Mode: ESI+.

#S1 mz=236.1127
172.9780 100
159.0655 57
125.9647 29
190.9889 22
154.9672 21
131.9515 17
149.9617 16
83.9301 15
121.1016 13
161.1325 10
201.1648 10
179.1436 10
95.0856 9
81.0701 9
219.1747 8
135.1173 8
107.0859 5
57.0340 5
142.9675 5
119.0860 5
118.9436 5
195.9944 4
Ion formula C9H18NO6+; adduct and structure open. Some main peaks are unassigned, so the spectrum may be mixed. Retention 4.8 min.

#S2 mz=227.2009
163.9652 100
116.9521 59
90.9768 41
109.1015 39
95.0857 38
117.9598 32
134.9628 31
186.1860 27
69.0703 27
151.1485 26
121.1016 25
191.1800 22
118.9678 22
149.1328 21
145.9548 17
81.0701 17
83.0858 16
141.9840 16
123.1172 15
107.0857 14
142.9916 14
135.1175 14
Ion C14H27O2+, likely [M+H]+ of C14H26O2; structure open. Some main peaks are unassigned, so the spectrum may be mixed. Retention 4.8 min.

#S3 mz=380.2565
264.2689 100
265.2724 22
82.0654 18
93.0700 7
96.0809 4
Probably SPBP 18:1;O2, C18H38NO5P, as [M+H]+. Some main peaks are unassigned, so the spectrum may be mixed. Retention 4.8 min.

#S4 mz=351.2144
351.2149 100 C18H32NaO5+ precursor
263.1622 61 C14H24NaO3+ loss of C4H8O2
179.0343 36
277.1779 20 C15H26NaO3+ loss of C3H6O2
265.1779 18 C14H26NaO3+ loss of C4H6O2
316.1034 18
333.2045 15 C18H30NaO4+ loss of H2O
193.0848 8 C9H14NaO3+
125.0213 8 C4H6NaO3+
223.0942 8 C10H16NaO4+
182.0458 7
207.1358 7 C11H20NaO2+
101.0598 7 C5H9O2+
80.9480 6
178.0504 6
150.0552 6
107.0856 6 C8H11+
249.1098 6 C12H18NaO4+
151.0392 6 C8H7O3+
164.0811 6
121.0287 6 C7H5O2+
196.0616 5
Ion C18H32NaO5+, likely [M+Na]+ of C18H32O5; structure open. (p = 0.79). Retention 4.8 min.

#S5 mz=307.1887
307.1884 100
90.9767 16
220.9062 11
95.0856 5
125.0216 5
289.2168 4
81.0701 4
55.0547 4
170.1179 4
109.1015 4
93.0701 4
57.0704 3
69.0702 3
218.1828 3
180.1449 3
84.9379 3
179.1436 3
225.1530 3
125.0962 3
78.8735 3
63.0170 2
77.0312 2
Ion formula C16H28NaO4+; adduct and structure open. Another ion of the same compound would help confirm this. Retention 4.9 min.

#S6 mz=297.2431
279.2323 100 C18H31O2+ loss of H2O
95.0857 98 C7H11+
81.0701 96 C6H9+
67.0546 71 C5H7+
85.1014 58 C6H13+
109.1016 56 C8H13+
57.0704 55 C4H9+
69.0702 49 C5H9+
261.2216 49 C18H29O+ loss of 2 H2O
121.1017 42 C9H13+
93.0701 40 C7H9+
97.1014 39 C7H13+
135.1174 37 C10H15+
113.0963 36 C7H13O+
83.0858 36 C6H11+
107.0859 34 C8H11+
149.1330 33 C11H17+
71.0859 33 C5H11+
133.1017 28 C10H13+
297.2433 26 C18H33O3+ precursor
123.1171 26 C9H15+
147.1174 26 C11H15+
Tentatively the lipid FA 18:1;O2 (C18H34O4, [M+H-H2O]+). (p = 0.54). Retention 4.9 min.

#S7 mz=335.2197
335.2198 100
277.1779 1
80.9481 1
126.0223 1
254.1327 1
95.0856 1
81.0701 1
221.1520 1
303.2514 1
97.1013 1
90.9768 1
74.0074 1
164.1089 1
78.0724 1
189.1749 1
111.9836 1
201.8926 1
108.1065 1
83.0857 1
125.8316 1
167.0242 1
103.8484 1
Ion C18H32NaO4+, likely [M+Na]+ of C18H32O4; structure open. Retention 4.9 min.

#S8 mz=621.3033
361.2741 100 C23H37O3+
91.0543 60 C7H7+
93.0701 59 C7H9+
155.0108 59 C3H8O5P+
98.9844 58 H4O4P+
119.0860 57 C9H11+
79.0545 54 C6H7+
81.0701 54 C6H9+
67.0546 50 C5H7+
269.2269 47 C20H29+
95.0857 46 C7H11+
105.0701 43 C8H9+
203.1801 40 C15H23+
133.1017 40 C10H13+
121.1016 38 C9H13+
362.2780 37
107.0858 32 C8H11+
287.2373 29 C20H31O+
131.0861 29 C10H11+
129.0552 28 C6H9O3+
147.1172 23 C11H15+
157.1013 22 C12H13+
Tentatively the lipid LPI 20:4 (C29H49O12P, [M+H]+). (p = 0.54). Retention 4.9 min.

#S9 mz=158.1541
158.1542 100 C9H20NO+ precursor
102.0916 33 C5H12NO+ loss of C4H8
72.0448 13 C3H6NO+ loss of C6H14
57.0704 12 C4H9+
90.9768 11
72.0811 10 C4H10N+ loss of C5H10O
113.9640 9
117.9598 9
112.0759 8
128.9511 8
100.0760 7 C5H10NO+ loss of C4H10
69.0703 7 C5H9+ loss of C4H11NO
55.9349 7
83.0857 5 C6H11+ loss of C3H9NO
57.0340 3 C3H5O+
84.0810 3 C5H10N+ loss of C4H10O
72.9375 3
70.0655 3 C4H8N+ loss of C5H12O
135.9459 3
118.0865 3
146.9618 3
140.0708 3
Ion C9H20NO+, likely [M+H]+ of C9H19NO; structure open. (p = 0.78). Retention 4.9 min.

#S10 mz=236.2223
89.0599 100
101.0963 39 C6H13O+ (piece *CCOCCCC)
57.0704 37 C4H9+ (piece *CCCC)
145.1228 34
219.1958 33 C12H27O3+ loss of NH3
95.0493 28
55.0548 25 C4H7+
107.0706 23 C4H11O3+
163.1331 21 C8H19O3+ (piece *OCCOCCOCCCC)
172.9779 16
83.0858 14 C6H11+
179.1435 11
159.0654 9
90.0632 5
[M+NH4]+ of C12H26O3, probably 1-[2-(2-butoxyethoxy)ethoxy]butane, CCCCOCCOCCOCCCC. Likely class: Organooxygen compounds. (p = 0.75). Retention 4.9 min.
Chance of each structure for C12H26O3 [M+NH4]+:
- 1-[2-(2-butoxyethoxy)ethoxy]butane, CCCCOCCOCCOCCCC: 0.75
- other: 0.25

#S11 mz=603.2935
155.0107 100 C3H8O5P+
98.9843 56 H4O4P+
287.2373 49 C20H31O+
269.2265 43 C20H29+
119.0859 30 C9H11+
105.0703 28 C8H9+
133.1016 26 C10H13+
95.0857 25 C7H11+
121.1016 23 C9H13+
203.1801 22 C15H23+
81.0702 21 C6H9+
175.1488 20 C13H19+
361.2735 19 C23H37O3+
93.0700 18 C7H9+
189.1644 17 C14H21+
145.1016 17 C11H13+
67.0546 15 C5H7+
171.1170 14 C13H15+
107.0858 14 C8H11+
161.1322 12 C12H17+
185.1329 8 C14H17+
131.0859 8 C10H11+
Ion formula probably C29H48O11P+. (p = 0.69). Retention 5.0 min.

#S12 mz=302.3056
302.3058 100 C18H40NO2+ precursor
113.0600 11
88.0759 10
95.0857 8 C7H11+
67.0546 8 C5H7+
106.0865 7
284.2952 6 C18H38NO+ loss of H2O
180.1022 5
57.0704 5 C4H9+
85.0650 4 C5H9O+
70.0655 4
81.0702 4 C6H9+
131.0708 4
109.1015 3 C8H13+
71.0859 2 C5H11+
95.0493 2
83.0858 2 C6H11+
69.0703 2 C5H9+
102.0916 2
79.0545 2 C6H7+
97.1012 2 C7H13+
285.2065 1
Ion formula C18H40NO2+; adduct and structure open. (p = 1.00). Retention 5.0 min.

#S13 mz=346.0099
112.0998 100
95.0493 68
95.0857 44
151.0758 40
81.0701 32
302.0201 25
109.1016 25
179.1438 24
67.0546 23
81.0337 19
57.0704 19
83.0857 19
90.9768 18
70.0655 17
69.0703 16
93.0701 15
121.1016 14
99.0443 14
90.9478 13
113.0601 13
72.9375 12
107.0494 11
Losses from the precursor: CO2 to 302.0201. Low-mass fragments fit 121.1016 C9H13+, 113.0601 C6H9O2+, 109.1016 C8H13+, 107.0494 C7H7O+, 99.0443 C5H7O2+, 95.0857 C7H11+, 95.0493 C6H7O+, 93.0701 C7H9+, 83.0857 C6H11+, 81.0701 C6H9+, 81.0337 C5H5O+, 70.0655 C4H8N+, 69.0703 C5H9+, 67.0546 C5H7+, 57.0704 C4H9+. Retention 5.0 min.

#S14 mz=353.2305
353.2304 100 C18H34NaO5+ precursor
103.0756 37 C5H11O2+
318.2410 17
55.0548 6 C4H7+
95.0857 6 C7H11+
93.0368 6
308.9007 6
59.0497 5 C3H7O+
81.0702 3 C6H9+
67.0547 3 C5H7+
259.1700 3
83.0858 3 C6H11+
109.1016 3 C8H13+
141.0738 3
57.0704 3 C4H9+
69.0703 3 C5H9+
135.1171 3 C10H15+
335.2407 3
218.8687 2
107.0859 2 C8H11+
121.1012 2 C9H13+
97.0650 2 C6H9O+
Ion C18H34NaO5+, likely [M+Na]+ of C18H34O5; structure open. (p = 0.78). Retention 5.0 min.

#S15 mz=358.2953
99.0442 100 C5H7O2+
81.0702 46 C6H9+
95.0857 43 C7H11+
291.1960 42
67.0547 31 C5H7+
95.0493 26 C6H7O+
121.1017 25 C9H13+
97.1015 16 C7H13+
83.0858 16 C6H11+
71.0495 15 C4H7O+
109.1015 15 C8H13+
107.0858 15 C8H11+
79.0545 15 C6H7+
69.0703 14 C5H9+
85.0650 14 C5H9O+
317.2099 13
123.0809 13 C8H11O+
57.0704 13 C4H9+
151.0756 13 C9H11O2+
135.0812 12 C9H11O+
123.1174 12 C9H15+
81.0338 11 C5H5O+
Ion formula probably C20H40NO4+. This scan alone may not settle the call. (p = 0.79). Retention 5.0 min.

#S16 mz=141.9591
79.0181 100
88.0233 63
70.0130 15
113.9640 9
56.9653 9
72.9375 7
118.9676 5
Reads as inorganic or metal-containing ion. (p = 0.80). Retention 5.0 min.

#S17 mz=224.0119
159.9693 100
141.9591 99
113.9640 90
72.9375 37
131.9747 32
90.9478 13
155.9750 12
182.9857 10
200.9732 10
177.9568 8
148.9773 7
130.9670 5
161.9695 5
Reads as inorganic or metal-containing ion. (p = 0.80). Retention 5.0 min.

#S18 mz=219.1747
219.1747 100 C15H23O+ precursor
89.0599 16
57.0704 10 C4H9+
55.0548 8 C4H7+
101.0963 5 C6H13O+
163.1121 5 C11H15O+ loss of C4H8
107.0706 2
121.1016 2 C9H13+ loss of C6H10O
109.1014 2 C8H13+
90.9768 2
119.0859 2 C9H11+
135.1172 2 C10H15+ loss of C5H8O
83.0856 1 C6H11+
176.1202 1
155.9338 1
178.0982 1
205.1228 1
147.1173 1 C11H15+ loss of C4H8O
178.1092 1
107.0857 1 C8H11+
159.1171 1 C12H15+ loss of C3H8O
173.1333 1 C13H17+ loss of C2H6O
Ion formula C15H23O+; adduct and structure open. (p = 1.00). Retention 5.0 min.

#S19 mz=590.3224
104.1072 100 C5H14NO+
146.9822 21 C2H5NaO4P+
86.0965 16 C5H12N+
531.2507 12 C27H41NaO7P+ loss of C3H9N
Tentatively the lipid LPC 22:6 (C30H50NO7P, [M+Na]+). (p = 0.67). Retention 5.0 min.

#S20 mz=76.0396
76.0396 100 C2H6NO2+ precursor
58.0293 34 C2H4NO+ loss of H2O
58.0656 13
Ion C2H6NO2+, likely [M+H]+ of C2H5NO2; structure open. Likely class: Carboxylic acids and derivatives. (p = 0.99). Retention 5.1 min.
Chance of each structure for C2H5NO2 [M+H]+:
- Glycine, NCC(=O)O: 0.45
- other: 0.55

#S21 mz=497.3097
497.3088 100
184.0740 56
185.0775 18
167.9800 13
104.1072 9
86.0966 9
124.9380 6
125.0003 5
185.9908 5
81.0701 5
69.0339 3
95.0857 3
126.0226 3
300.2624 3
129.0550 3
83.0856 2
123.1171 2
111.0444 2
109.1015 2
Low-mass fragments fit 104.1072 C5H14NO+, 95.0857 C7H11+, 86.0966 C5H12N+, 81.0701 C6H9+, 69.0339 C4H5O+. Retention 5.1 min.

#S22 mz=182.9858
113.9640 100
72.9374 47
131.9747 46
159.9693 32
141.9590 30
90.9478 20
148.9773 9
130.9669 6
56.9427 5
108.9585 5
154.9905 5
Reads as inorganic or metal-containing ion. (p = 0.80). Retention 5.1 min.

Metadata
Source: Mus musculus
Mass spectrometer: Q Exactive
Sample: material: blood plasma; time: 10 weeks
Study: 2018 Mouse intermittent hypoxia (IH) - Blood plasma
Keywords: intermittent hypoxia, Blood plasma
Repository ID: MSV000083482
